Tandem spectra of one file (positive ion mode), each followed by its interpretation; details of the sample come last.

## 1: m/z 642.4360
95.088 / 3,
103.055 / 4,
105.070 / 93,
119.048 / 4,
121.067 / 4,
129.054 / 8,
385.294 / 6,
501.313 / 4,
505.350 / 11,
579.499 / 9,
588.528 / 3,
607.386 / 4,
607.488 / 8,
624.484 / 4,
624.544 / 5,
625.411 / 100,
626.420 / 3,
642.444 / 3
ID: Ion formula probably C38H60NO7+. Estimated probability 0.51. Eluted at 584 s.
Peaks: m/z 103.055 C8H7+; m/z 105.070 C8H9+; m/z 119.048 C8H7O+; m/z 129.054 C6H9O3+; m/z 385.294 C22H41O5+; m/z 505.350 C30H49O6+; m/z 625.411 C38H57O7+ (NH3 lost)
Chance of each structure for C38H56O7 [M+NH4]+: CCCCCCCCCCCCCCCC(=O)OCC(O)C1OC(c2ccc(C)cc2)OC2COC(c3ccc(C)cc3)OC21 (in silico), p=0.10; other, p=0.90

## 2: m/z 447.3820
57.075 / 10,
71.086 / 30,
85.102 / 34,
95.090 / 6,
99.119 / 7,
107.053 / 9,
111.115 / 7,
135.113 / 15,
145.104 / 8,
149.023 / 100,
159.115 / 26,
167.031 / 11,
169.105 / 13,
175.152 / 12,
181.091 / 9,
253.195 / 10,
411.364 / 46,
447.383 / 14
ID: Neutral losses: 2 H2O to 411.364. Fragments with one fitting formula: 85.102 C6H13+, 71.086 C5H11+. Eluted at 592 s.

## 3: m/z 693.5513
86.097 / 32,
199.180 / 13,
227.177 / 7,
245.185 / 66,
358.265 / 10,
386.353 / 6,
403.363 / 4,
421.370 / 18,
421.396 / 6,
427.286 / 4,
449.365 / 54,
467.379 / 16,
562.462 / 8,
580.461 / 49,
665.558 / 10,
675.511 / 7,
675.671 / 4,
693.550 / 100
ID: Ion formula probably C39H73N4O6+. Estimated probability 0.68. Eluted at 591 s.
Peaks: m/z 86.097 C5H12N+; m/z 199.180 C11H23N2O+; m/z 245.185 C12H25N2O3+; m/z 386.353 C25H44N3+; m/z 403.363 C21H47N4O3+; m/z 467.379 C22H51N4O6+; m/z 580.461 C34H62NO6+; m/z 665.558 C38H73N4O5+ (CO lost); m/z 693.550 C39H73N4O6+ precursor

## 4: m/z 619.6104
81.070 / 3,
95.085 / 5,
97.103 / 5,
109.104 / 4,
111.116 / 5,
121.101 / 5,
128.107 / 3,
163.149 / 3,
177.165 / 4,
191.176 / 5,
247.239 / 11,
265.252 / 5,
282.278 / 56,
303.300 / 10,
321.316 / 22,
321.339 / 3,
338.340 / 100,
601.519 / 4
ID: C40H79N2O2+; most likely C40H78N2O2 as [M+H]+. No structure assigned. Estimated probability 0.74. Eluted at 586 s.
Peaks: m/z 95.085 C7H11+; m/z 97.103 C7H13+; m/z 111.116 C8H15+; m/z 121.101 C9H13+; m/z 191.176 C9H23N2O2+; m/z 247.239 C13H31N2O2+; m/z 265.252 C18H33O+; m/z 282.278 C18H36NO+; m/z 303.300 C17H39N2O2+; m/z 321.316 C22H41O+; m/z 338.340 C22H44NO+

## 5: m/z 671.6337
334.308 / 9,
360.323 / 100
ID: Ion formula probably C42H84N2NaO2+. Estimated probability 0.65. Eluted at 587 s.
Chance of each structure for C42H84N2O2 [M+Na]+: N-[1-(icosanoylamino)ethyl]icosanamide, CCCCCCCCCCCCCCCCCCCC(=O)NC(C)NC(=O)CCCCCCCCCCCCCCCCCCC, p=0.46; other, p=0.54

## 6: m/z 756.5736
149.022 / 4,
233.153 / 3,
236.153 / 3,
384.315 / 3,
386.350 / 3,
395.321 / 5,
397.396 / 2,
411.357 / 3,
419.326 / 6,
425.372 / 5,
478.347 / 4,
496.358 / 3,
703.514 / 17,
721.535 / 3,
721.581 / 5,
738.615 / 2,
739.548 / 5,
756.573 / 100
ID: Ion formula probably C46H78NO7+. A better scan would help confirm this. Estimated probability 0.76. Eluted at 591 s.
Peaks: m/z 149.022 C8H5O3+; m/z 233.153 C15H21O2+; m/z 496.358 C28H50NO6+; m/z 721.535 C46H73O6+ (H2O + NH3 lost); m/z 739.548 C46H75O7+ (NH3 lost); m/z 756.573 C46H78NO7+ precursor

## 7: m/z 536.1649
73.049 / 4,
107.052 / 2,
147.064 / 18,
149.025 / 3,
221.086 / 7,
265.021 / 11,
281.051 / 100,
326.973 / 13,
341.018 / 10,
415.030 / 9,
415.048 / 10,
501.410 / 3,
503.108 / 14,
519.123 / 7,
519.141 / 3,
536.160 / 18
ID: Likely siloxane background ion. Estimated probability 0.95. Eluted at 596 s.

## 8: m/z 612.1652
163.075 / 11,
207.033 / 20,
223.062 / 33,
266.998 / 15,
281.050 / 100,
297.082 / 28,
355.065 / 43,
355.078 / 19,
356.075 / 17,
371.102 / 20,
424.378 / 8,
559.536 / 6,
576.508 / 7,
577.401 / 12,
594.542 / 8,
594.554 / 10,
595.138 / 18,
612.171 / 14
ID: Likely siloxane background ion. Estimated probability 0.95. Eluted at 588 s.

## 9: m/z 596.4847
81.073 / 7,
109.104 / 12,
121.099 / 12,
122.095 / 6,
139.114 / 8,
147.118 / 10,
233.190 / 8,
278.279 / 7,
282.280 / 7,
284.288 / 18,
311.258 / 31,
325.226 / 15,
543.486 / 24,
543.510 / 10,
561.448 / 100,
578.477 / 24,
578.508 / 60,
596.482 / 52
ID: Ion formula probably C35H66NO6+. A better scan would help confirm this. Estimated probability 0.56. Eluted at 592 s.
Peaks: m/z 147.118 C11H15+; m/z 233.190 C16H25O+; m/z 282.280 C18H36NO+; m/z 311.258 C19H35O3+; m/z 561.448 C35H61O5+ (H2O + NH3 lost); m/z 578.477 C35H64NO5+ (H2O lost); m/z 596.482 C35H66NO6+ precursor

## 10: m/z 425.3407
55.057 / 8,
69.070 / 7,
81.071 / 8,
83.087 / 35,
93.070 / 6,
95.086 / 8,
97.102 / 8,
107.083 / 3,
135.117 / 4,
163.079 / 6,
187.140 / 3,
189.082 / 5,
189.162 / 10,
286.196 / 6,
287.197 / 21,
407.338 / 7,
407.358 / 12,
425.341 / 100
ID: Composition C29H45O2+; not identified further. A better scan would help confirm this. Estimated probability 0.90. Eluted at 585 s.
Peaks: m/z 69.070 C5H9+; m/z 81.071 C6H9+; m/z 83.087 C6H11+; m/z 93.070 C7H9+; m/z 95.086 C7H11+; m/z 97.102 C7H13+; m/z 135.117 C10H15+; m/z 425.341 C29H45O2+ precursor

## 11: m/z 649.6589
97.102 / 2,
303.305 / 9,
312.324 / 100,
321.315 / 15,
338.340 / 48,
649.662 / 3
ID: Ion formula probably C42H85N2O2+. Estimated probability 0.62. Eluted at 588 s.
Peaks: m/z 303.305 C22H39+; m/z 312.324 C20H42NO+; m/z 321.315 C22H41O+; m/z 338.340 C22H44NO+; m/z 649.662 C42H85N2O2+ precursor

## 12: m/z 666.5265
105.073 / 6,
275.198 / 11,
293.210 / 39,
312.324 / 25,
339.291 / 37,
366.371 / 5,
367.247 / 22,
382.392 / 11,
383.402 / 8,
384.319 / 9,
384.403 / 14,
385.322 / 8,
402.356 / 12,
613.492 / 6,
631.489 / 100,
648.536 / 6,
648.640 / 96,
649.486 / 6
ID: Ion formula probably C39H72NO7+. A better scan would help confirm this. Estimated probability 0.88. Eluted at 591 s.
Peaks: m/z 275.198 C18H27O2+; m/z 293.210 C18H29O3+; m/z 312.324 C20H42NO+; m/z 339.291 C21H39O3+; m/z 366.371 C24H48NO+; m/z 367.247 C21H35O5+; m/z 402.356 C23H48NO4+; m/z 631.489 C39H67O6+ (H2O + NH3 lost)

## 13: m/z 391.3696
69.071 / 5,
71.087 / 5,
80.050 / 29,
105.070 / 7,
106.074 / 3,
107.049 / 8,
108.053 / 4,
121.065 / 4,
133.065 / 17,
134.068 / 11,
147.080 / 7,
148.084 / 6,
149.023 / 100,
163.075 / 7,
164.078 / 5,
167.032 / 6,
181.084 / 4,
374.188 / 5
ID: Fragments with one fitting formula: 80.050 C5H6N+, 71.087 C5H11+. Eluted at 589 s.

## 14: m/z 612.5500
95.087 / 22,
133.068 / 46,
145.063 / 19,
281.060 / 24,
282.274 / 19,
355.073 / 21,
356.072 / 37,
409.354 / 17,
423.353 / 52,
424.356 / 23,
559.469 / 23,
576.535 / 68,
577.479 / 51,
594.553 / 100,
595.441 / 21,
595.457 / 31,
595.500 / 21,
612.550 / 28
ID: No annotation. Eluted at 592 s.

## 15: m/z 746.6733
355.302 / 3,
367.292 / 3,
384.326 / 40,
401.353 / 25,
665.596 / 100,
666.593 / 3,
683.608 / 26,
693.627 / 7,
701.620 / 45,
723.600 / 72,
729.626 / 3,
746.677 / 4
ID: Ion formula probably C46H88N3O4+. Another ion of the same compound would help confirm this. Estimated probability 0.66. Eluted at 593 s.
Peaks: m/z 401.353 C26H45N2O+; m/z 665.596 C44H77N2O2+ (C2H11NO2 lost); m/z 683.608 C44H79N2O3+ (C2H9NO lost); m/z 693.627 C46H81N2O2+ (2 H2O + NH3 lost); m/z 701.620 C44H81N2O4+ (C2H7N lost); m/z 746.677 C46H88N3O4+ precursor

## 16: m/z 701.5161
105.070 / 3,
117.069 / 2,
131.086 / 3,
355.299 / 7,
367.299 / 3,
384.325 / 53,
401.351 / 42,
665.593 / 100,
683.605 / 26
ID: Composition C38H70N4NaO6+; not identified further. Another ion of the same compound would help confirm this. Eluted at 585 s.

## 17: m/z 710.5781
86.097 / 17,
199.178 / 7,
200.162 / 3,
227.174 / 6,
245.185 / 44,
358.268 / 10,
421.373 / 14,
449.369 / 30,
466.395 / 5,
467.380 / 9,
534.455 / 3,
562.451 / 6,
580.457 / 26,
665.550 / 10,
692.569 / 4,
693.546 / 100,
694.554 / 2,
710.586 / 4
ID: Ion formula probably C39H76N5O6+. Estimated probability 0.65. Eluted at 591 s.
Peaks: m/z 86.097 C5H12N+; m/z 245.185 C12H25N2O3+; m/z 358.268 C18H36N3O4+; m/z 421.373 C21H49N4O4+; m/z 580.457 C34H62NO6+; m/z 692.569 C39H74N5O5+ (H2O lost); m/z 693.546 C39H73N4O6+ (NH3 lost); m/z 710.586 C39H76N5O6+ precursor

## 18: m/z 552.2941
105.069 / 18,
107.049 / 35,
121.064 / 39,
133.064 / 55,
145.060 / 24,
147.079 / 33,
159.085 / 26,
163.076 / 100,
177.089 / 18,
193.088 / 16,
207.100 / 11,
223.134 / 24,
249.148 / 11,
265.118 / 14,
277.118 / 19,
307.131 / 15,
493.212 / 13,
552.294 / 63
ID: Ion formula probably C32H42NO7+. Estimated probability 0.80. Eluted at 595 s.
Peaks: m/z 105.069 C8H9+; m/z 107.049 C7H7O+; m/z 121.064 C8H9O+; m/z 133.064 C9H9O+; m/z 147.079 C10H11O+; m/z 163.076 C10H11O2+; m/z 193.088 C11H13O3+; m/z 207.100 C12H15O3+; m/z 223.134 C13H19O3+; m/z 249.148 C15H21O3+; m/z 307.131 C20H19O3+; m/z 552.294 C32H42NO7+ precursor

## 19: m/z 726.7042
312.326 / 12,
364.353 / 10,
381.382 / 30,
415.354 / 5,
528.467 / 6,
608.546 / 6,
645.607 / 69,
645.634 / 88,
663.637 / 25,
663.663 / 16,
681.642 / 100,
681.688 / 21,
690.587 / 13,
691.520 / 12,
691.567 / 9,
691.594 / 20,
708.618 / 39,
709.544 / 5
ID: Neutral losses: CH3NO to 681.688, C2H7N to 681.642. Eluted at 591 s.

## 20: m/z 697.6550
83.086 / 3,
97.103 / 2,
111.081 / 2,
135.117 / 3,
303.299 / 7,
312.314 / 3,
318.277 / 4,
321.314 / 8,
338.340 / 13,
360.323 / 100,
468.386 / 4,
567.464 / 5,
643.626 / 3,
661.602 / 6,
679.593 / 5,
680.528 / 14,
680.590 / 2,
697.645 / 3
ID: Ion formula probably C44H86N2NaO2+. Another ion of the same compound would help confirm this. Estimated probability 0.82. Eluted at 588 s.
Peaks: m/z 303.299 C17H39N2O2+; m/z 338.340 C22H44NO+

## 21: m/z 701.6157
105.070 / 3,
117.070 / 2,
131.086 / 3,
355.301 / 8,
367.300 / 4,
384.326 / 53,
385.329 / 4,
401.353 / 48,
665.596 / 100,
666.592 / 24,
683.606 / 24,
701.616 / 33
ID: Tentatively CCCCCCC(O)CCCCCCCCCCC(=O)NCc1cccc(CNC(=O)CCCCCCCCCCC(O)CCCCCC)c1 or a related isomer (C44H80N2O4, [M+H]+). Estimated probability 0.55. Eluted at 593 s.
Peaks: m/z 355.301 C25H39O+; m/z 367.300 C26H39O+; m/z 384.326 C26H42NO+; m/z 401.353 C26H45N2O+; m/z 665.596 C44H77N2O2+ (2 H2O lost); m/z 683.606 C44H79N2O3+ (H2O lost); m/z 701.616 C44H81N2O4+ precursor
Chance of each structure for C44H80N2O4 [M+H]+: CCCCCCC(O)CCCCCCCCCCC(=O)NCc1cccc(CNC(=O)CCCCCCCCCCC(O)CCCCCC)c1, p=0.55; CCCCCCC(O)CCCCCCCCCCC(=O)NCc1ccc(CNC(=O)CCCCCCCCCCC(O)CCCCCC)cc1, p=0.05; other, p=0.40

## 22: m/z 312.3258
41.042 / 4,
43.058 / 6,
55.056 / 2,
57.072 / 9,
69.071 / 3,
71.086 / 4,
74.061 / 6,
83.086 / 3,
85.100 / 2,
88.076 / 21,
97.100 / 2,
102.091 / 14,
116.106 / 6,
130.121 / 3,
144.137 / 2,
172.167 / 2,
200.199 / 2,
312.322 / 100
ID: Fragments with one fitting formula: 97.100 C7H13+, 88.076 C4H10NO+, 85.100 C6H13+, 83.086 C6H11+, 74.061 C3H8NO+, 71.086 C5H11+, 69.071 C5H9+, 55.056 C4H7+. Eluted at 588 s.

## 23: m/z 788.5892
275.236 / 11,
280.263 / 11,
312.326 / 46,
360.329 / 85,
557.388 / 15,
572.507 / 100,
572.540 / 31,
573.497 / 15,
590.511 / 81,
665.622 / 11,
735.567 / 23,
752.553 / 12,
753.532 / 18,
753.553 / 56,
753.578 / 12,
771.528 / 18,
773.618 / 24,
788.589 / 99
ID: Neutral losses: H2O + NH3 to 753.553. Eluted at 590 s.

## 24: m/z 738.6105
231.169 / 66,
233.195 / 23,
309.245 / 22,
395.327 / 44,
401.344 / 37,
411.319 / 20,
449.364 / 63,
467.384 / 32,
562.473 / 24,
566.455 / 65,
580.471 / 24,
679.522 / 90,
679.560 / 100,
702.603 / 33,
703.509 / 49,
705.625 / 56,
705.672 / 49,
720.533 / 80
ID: Not annotated. Eluted at 585 s.

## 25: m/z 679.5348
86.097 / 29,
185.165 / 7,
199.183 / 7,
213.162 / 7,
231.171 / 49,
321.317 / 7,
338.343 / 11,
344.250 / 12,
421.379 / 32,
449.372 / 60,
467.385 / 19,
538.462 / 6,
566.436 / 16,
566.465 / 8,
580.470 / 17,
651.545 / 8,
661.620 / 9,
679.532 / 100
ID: C38H71N4O6+; most likely C38H70N4O6 as [M+H]+. No structure assigned. Estimated probability 0.75. Eluted at 585 s.
Peaks: m/z 86.097 C5H12N+; m/z 185.165 C10H21N2O+; m/z 231.171 C11H23N2O3+; m/z 321.317 C22H41O+; m/z 338.343 C22H44NO+; m/z 566.465 C36H60N3O2+; m/z 580.470 C33H62N3O5+ (C5H9NO lost); m/z 651.545 C37H71N4O5+ (CO lost); m/z 679.532 C38H71N4O6+ precursor

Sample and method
Source given for the study: unidentified soil organisms
Mass spectrometer: TripleTOF 5600
Method: positive mode, TripleTOF 5600
Material: soil
Title: Nitrogen deposition soil samples
